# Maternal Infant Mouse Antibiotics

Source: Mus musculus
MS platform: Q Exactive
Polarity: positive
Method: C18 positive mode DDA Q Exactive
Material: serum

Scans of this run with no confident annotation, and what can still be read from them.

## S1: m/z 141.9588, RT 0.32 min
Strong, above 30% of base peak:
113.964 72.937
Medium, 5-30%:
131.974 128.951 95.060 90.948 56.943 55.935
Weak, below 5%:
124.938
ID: Reads as inorganic or metal-containing ion. (p = 0.80)

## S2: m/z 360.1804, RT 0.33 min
Strong, above 30% of base peak:
163.076 [C10H11O2+] 105.034 [C7H5O+]
Medium, 5-30%:
164.079
Weak, below 5%:
112.051
ID: Tentatively Di(propylene glycol) dibenzoate, CC(COCC(C)OC(=O)c1ccccc1)OC(=O)c1ccccc1 (C20H22O5, [M+NH4]+). Likely class: Benzene and substituted derivatives. (p = 0.63).
Candidates for C20H22O5 [M+NH4]+, with the chance of each: Di(propylene glycol) dibenzoate, CC(COCC(C)OC(=O)c1ccccc1)OC(=O)c1ccccc1, p=0.63; 2-(2-benzoyloxypropoxy)propyl benzoate, CC(COC(=O)c1ccccc1)OCC(C)OC(=O)c1ccccc1, p=0.14; 2-(1-benzoyloxypropan-2-yloxy)propyl benzoate, CC(COC(=O)c1ccccc1)OC(C)COC(=O)c1ccccc1, p=0.06; 3-(3-benzoyloxypropoxy)propyl benzoate, O=C(OCCCOCCCOC(=O)c1ccccc1)c1ccccc1, p=0.04; other, p=0.13

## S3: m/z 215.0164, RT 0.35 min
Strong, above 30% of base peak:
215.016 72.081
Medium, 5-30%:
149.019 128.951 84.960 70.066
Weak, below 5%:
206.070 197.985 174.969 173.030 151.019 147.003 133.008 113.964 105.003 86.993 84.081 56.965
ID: No formula scored well. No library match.

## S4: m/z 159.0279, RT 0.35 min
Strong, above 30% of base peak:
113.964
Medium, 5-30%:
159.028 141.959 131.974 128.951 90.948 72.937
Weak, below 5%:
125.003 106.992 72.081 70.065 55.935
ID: Reads as inorganic or metal-containing ion. (p = 0.80)

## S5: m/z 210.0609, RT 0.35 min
Strong, above 30% of base peak:
157.013 [C6H5O5+ (loss of 2 H2O + NH3)] 149.060 147.029 [C5H7O5+ (loss of CH5NO2)] 129.018 [C5H5O4+ (loss of CH7NO3)]
Medium, 5-30%:
175.024 [C6H7O6+ (loss of H2O + NH3)] 139.003 130.022 124.952 111.008 [C5H3O3+ (loss of CH9NO4)] 105.034
ID: Likely Citric acid, O=C(O)CC(O)(CC(=O)O)C(=O)O (C6H8O7, [M+NH4]+). Likely class: Carboxylic acids and derivatives. (p = 0.72).
Candidates for C6H8O7 [M+NH4]+, with the chance of each: Citric acid, O=C(O)CC(O)(CC(=O)O)C(=O)O, p=0.72; 2-(dioxiran-3-ylmethyl)-2-hydroxybutanedioic acid, O=C(O)CC(O)(CC1OO1)C(=O)O, p=0.11; 2-[(3R)-3,5,5-trihydroxy-2-oxooxolan-3-yl]acetic acid, O=C(O)CC1(O)CC(O)(O)OC1=O, p=0.04; 2-(1-hydroperoxyethenyl)-2-hydroxybutanedioic acid, C=C(OO)C(O)(CC(=O)O)C(=O)O, p=0.04; other, p=0.09

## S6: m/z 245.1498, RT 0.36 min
Strong, above 30% of base peak:
132.066 [C5H10NO3+] 86.097 [C5H12N+]
Medium, 5-30%:
245.150 [C11H21N2O4+ precursor] 161.961 135.946 133.069 86.060 [C4H8NO+]
Weak, below 5%:
203.972 179.023 157.966 117.960 100.991
ID: Ion C11H21N2O4+, likely [M+H]+ of C11H20N2O4; structure open. A better scan would help confirm this. (p = 0.77).
Candidates for C11H20N2O4 [M+H]+, with the chance of each: CC(C)C(=O)NCC(=O)NC(C(=O)O)C(C)C (in silico), p=0.06; 2-[[2-(butanoylamino)acetyl]amino]-3-methylbutanoic acid, CCCC(=O)NCC(=O)NC(C(=O)O)C(C)C, p=0.04; other, p=0.90

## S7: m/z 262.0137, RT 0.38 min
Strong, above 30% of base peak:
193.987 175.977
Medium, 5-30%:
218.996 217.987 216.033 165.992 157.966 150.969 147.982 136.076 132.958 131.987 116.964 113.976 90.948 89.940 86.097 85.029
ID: Reads as inorganic or metal-containing ion. (p = 0.80)

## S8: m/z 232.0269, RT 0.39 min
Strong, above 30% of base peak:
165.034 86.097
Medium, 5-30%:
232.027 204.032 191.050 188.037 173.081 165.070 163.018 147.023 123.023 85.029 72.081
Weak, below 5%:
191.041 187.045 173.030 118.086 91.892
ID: Losses from the precursor: CO to 204.032, CO2 to 188.037. Small ions: 85.029 C4H5O2+. No formula scored well. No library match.

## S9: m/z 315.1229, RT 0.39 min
Strong, above 30% of base peak:
149.060 [C9H9O2+ (piece *CCOC(=O)c1ccccc1)] 137.046
Medium, 5-30%:
150.063 105.034 [C7H5O+ benzoyl]
Weak, below 5%:
182.994 138.049
ID: Likely Diethylene glycol dibenzoate, O=C(OCCOCCOC(=O)c1ccccc1)c1ccccc1 (C18H18O5, [M+H]+). Likely class: Benzene and substituted derivatives. A better scan would help confirm this. (p = 0.81).
Candidates for C18H18O5 [M+H]+, with the chance of each: Diethylene glycol dibenzoate, O=C(OCCOCCOC(=O)c1ccccc1)c1ccccc1, p=0.81; other, p=0.19

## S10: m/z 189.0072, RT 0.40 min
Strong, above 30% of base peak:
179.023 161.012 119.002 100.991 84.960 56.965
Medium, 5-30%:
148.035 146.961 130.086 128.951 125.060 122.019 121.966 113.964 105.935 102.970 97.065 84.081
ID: Likely calcium adduct ion: CaC5H9O5+. (p = 0.97)

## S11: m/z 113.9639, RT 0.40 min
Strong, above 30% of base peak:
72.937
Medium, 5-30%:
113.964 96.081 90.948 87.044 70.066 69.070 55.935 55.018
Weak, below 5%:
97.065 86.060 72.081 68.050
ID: Likely iron adduct ion: FeC2H4NO+. (p = 0.97)

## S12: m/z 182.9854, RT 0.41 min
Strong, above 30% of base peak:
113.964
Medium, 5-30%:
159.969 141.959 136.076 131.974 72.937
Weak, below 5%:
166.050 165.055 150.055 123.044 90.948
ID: Reads as inorganic or metal-containing ion. (p = 0.80)

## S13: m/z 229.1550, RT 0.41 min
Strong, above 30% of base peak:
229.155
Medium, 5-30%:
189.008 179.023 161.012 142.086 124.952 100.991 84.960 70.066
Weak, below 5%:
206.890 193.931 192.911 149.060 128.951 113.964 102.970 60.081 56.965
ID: Best ion formula, uncertain: C11H21N2O3+. A better scan would help confirm this.

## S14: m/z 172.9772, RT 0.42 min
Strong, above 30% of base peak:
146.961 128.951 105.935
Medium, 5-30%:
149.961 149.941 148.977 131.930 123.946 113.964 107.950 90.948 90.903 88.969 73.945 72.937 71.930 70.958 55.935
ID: Reads as inorganic or metal-containing ion. (p = 0.80)

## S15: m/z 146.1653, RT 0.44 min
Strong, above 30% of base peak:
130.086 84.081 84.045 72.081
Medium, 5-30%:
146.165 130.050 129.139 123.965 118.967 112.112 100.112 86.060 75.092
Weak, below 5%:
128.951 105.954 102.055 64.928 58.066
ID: The ion is C7H20N3+. Much of the strong signal is not assigned to this ion.
